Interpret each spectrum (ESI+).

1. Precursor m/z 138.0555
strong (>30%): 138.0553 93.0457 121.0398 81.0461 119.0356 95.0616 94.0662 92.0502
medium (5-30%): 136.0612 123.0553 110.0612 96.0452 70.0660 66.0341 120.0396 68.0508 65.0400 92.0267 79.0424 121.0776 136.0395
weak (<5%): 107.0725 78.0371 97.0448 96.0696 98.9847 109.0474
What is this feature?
Composition C7H8NO2+; not identified further. Much of the strong signal is not assigned to this ion. Observed at 0.3 min.

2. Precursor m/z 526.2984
strong (>30%): 244.1290 155.0826 [C7H11N2O2+] 126.0556 [C6H8NO2+] 127.0874 [C6H11N2O+] 526.2954 [C23H40N7O7+ precursor] 129.1038 213.1236 [C10H17N2O3+]
medium (5-30%): 186.1245 [C8H16N3O2+] 147.0778 [C5H11N2O3+] 70.0649 [C4H8N+] 252.1339 [C12H18N3O3+] 138.0559 [C7H8NO2+] 204.0906 341.1804 283.1758 84.0460 245.1353 186.0847 144.0658 [C6H10NO3+] 127.0591 168.0733 266.1179 [C17H16NO2+] 323.1753 [C20H23N2O2+] 226.1241 [C15H16NO+] 156.0831 198.1253 227.1035 130.0492 [C5H8NO3+] 101.0724 [C4H9N2O+] 283.1402 [C12H19N4O4+] 340.1227 167.1190 [C9H15N2O+] 280.0935 212.1418 267.1125 [C16H15N2O2+] 437.2163 [C19H29N6O6+ loss of C4H11NO]
What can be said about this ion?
C23H40N7O7+; most likely C23H39N7O7 as [M+H]+. No structure assigned. Likely class: Polypeptides. Observed at 0.8 min.
Structure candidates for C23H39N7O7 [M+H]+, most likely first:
NCCCCC(N)C(=O)NCC(=O)N1CCCC1C(=O)N1CCCC1C(=O)NC(CCC(N)=O)C(=O)O (in silico): 11%
NCCCCC(NC(=O)C1CCCN1C(=O)CN)C(=O)N1CCCC1C(=O)NC(CCC(N)=O)C(=O)O (in silico): 5%
NCCCCC(NC(=O)CN)C(=O)N1CCCC1C(=O)N1CCCC1C(=O)NC(CCC(N)=O)C(=O)O (in silico): 3%
not listed: 81%

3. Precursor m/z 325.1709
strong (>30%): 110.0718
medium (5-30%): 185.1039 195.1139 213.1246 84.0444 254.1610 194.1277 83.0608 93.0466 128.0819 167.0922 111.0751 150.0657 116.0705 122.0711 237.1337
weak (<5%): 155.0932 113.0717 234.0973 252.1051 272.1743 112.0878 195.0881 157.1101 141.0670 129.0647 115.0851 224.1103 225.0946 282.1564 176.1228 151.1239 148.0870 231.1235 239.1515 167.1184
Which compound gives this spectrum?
Small ions: 116.0705 C5H10NO2+, 84.0444 C4H6NO+, 83.0608 C4H7N2+. Formula: undetermined. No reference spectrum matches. Observed at 1.8 min.

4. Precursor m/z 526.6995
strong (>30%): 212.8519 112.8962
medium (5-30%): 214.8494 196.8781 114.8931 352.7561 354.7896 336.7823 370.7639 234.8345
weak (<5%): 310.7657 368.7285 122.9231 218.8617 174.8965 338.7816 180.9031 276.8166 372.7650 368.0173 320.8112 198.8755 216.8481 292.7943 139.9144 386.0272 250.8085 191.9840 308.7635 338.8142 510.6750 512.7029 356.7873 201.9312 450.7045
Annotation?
Reads as inorganic or metal-containing ion. Observed at 0.2 min.

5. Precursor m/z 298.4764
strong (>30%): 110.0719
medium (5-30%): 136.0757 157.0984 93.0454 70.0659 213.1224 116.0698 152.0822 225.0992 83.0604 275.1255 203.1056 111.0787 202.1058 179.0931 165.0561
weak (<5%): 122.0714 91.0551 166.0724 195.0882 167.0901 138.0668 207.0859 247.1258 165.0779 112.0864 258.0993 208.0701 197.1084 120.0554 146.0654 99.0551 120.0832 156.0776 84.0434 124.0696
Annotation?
Small ions: 83.0604 C4H7N2+, 70.0659 C4H8N+. Formula: undetermined. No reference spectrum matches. Observed at 0.6 min.

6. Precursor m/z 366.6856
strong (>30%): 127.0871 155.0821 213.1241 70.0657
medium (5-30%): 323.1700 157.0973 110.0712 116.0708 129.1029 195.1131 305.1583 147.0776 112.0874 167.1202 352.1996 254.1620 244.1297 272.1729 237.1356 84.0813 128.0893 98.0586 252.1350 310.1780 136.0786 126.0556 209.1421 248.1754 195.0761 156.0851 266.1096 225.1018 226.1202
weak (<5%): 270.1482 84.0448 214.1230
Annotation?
Small ions: 116.0708 C5H10NO2+, 84.0813 C5H10N+, 70.0657 C4H8N+. Formula: undetermined. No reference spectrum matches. Observed at 0.8 min.

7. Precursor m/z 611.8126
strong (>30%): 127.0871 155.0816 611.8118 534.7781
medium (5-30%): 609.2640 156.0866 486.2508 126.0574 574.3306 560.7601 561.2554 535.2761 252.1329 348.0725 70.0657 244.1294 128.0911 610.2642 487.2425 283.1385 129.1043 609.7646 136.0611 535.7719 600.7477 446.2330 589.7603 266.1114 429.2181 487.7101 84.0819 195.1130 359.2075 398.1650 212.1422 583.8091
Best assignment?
Small ions: 84.0819 C5H10N+, 70.0657 C4H8N+. Formula: undetermined. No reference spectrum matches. Observed at 1.3 min.

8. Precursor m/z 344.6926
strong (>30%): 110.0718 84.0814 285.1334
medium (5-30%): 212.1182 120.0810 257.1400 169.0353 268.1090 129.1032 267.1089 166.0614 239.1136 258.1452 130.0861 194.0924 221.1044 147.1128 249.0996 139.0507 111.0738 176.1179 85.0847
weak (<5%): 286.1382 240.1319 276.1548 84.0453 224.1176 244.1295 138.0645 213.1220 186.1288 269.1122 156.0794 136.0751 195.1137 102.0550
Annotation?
Small ions: 129.1032 C6H13N2O+, 120.0810 C8H10N+, 84.0814 C5H10N+. Formula: undetermined. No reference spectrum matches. Observed at 0.3 min.

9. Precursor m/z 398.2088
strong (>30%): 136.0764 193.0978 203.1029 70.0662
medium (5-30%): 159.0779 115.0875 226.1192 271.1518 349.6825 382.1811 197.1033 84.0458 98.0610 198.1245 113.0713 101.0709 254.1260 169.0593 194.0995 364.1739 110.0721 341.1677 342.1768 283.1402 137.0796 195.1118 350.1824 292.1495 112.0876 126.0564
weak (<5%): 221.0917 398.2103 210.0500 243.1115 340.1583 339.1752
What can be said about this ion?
Small ions: 126.0564 C6H8NO2+, 115.0875 C5H11N2O+, 113.0713 C5H9N2O+, 101.0709 C4H9N2O+, 98.0610 C5H8NO+, 84.0458 C4H6NO+, 70.0662 C4H8N+. Formula candidates: C19H32N3O4S+ 0.08. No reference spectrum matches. Observed at 0.7 min.

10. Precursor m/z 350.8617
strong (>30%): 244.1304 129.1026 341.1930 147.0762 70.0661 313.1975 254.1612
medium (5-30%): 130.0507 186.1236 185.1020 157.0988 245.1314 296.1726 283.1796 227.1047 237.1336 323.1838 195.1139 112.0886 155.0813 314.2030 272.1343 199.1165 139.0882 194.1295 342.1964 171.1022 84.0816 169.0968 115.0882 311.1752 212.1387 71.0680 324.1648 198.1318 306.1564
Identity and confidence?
Small ions: 147.0762 C5H11N2O3+, 130.0507 C5H8NO3+, 84.0816 C5H10N+, 70.0661 C4H8N+. Formula: undetermined. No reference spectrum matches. Observed at 1.6 min.

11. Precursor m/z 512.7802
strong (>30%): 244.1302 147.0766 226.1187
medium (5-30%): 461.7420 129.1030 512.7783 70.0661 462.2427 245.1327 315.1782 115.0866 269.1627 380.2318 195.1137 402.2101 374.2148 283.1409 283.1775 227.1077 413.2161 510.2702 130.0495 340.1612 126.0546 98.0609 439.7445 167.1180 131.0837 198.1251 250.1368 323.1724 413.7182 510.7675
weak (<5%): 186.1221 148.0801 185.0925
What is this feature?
Small ions: 115.0866 C5H11N2O+, 98.0609 C5H8NO+, 70.0661 C4H8N+. Formula: undetermined. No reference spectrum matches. Observed at 1.2 min.

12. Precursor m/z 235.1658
strong (>30%): 200.1288 [C10H18NO3+ loss of H2O + NH3] 182.1181 [C10H16NO2+ loss of 2 H2O + NH3] 72.0813 [C4H10N+] 118.0875 [C5H12NO2+]
medium (5-30%): 142.0874 [C7H12NO2+ loss of C3H11NO2] 110.0614 [C6H8NO+] 84.0811 [C5H10N+] 140.1077 [C8H14NO+ loss of C2H9NO3] 114.0926 [C6H12NO+] 101.0613 164.1082 [C10H14NO+ loss of H9NO3] 144.1017 [C7H14NO2+ loss of C3H9NO2] 126.0913 [C7H12NO+] 201.1324 113.0845 100.0771 [C5H10NO+] 199.1432 [C10H19N2O2+ loss of 2 H2O] 196.8786 116.0714 [C5H10NO2+]
weak (<5%): 128.0715 [C6H10NO2+] 112.0748 [C6H10NO+] 235.1685 113.0582 139.0922 104.1081 108.0811 183.1212 72.0447 70.0669 158.9210 113.1078 73.0817 119.0895 198.1127
Which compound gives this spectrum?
C10H23N2O4+; most likely C10H22N2O4 as [M+H]+. No structure assigned. Observed at 0.3 min.
Structure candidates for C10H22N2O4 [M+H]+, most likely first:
CC1OC(O)C(NCCCCN)C(O)C1O (in silico): 8%
CC(O)C(O)C(O)C(C=O)NCCCCN (in silico): 3%
not listed: 89%

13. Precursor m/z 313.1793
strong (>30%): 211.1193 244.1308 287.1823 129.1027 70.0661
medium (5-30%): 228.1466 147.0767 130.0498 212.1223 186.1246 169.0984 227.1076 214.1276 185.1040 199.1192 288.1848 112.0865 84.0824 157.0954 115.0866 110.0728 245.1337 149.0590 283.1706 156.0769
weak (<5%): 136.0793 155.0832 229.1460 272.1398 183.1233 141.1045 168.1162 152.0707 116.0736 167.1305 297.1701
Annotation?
Small ions: 115.0866 C5H11N2O+, 70.0661 C4H8N+. Formula: undetermined. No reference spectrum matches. Observed at 0.9 min.

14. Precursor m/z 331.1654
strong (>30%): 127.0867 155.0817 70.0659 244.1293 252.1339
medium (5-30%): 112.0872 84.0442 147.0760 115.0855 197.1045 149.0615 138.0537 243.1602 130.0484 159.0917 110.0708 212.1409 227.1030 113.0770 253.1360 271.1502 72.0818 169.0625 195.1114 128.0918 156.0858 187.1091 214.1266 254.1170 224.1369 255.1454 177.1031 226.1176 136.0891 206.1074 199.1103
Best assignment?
Small ions: 159.0917 C10H11N2+, 147.0760 C5H11N2O3+, 115.0855 C5H11N2O+, 84.0442 C4H6NO+, 72.0818 C4H10N+, 70.0659 C4H8N+. Formula: undetermined. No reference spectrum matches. Observed at 1.7 min.

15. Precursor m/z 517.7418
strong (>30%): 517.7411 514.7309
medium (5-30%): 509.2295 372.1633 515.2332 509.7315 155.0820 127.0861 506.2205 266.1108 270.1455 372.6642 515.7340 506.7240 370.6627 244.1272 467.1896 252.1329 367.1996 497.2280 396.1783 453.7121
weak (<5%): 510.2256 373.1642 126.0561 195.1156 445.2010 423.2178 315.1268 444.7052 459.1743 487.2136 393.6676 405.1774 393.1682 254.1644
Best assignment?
Small ions: 126.0561 C6H8NO2+. Formula: undetermined. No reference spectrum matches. Observed at 1.7 min.

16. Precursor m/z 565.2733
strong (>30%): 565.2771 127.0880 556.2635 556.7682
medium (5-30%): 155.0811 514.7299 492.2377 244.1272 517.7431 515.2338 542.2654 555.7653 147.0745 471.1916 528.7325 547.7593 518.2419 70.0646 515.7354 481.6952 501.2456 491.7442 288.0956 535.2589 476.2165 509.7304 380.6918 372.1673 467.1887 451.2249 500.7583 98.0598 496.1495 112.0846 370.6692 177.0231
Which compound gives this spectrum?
Small ions: 127.0880 C6H11N2O+, 70.0646 C4H8N+. Formula: undetermined. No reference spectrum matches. Observed at 1.8 min.

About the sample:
Organism: Homo sapiens
MS platform: maXis
Preparation in this study: Saliva extracted with standard methanol extraction; C18 reversed-phase UHPLC, Bruker maXis Impact, positive mode LC-MS/MS, 12 min gradient.
Extract: methanol
Material: saliva
Time: time point 4
Title: SEED - Saliva Metabolomics
Accession: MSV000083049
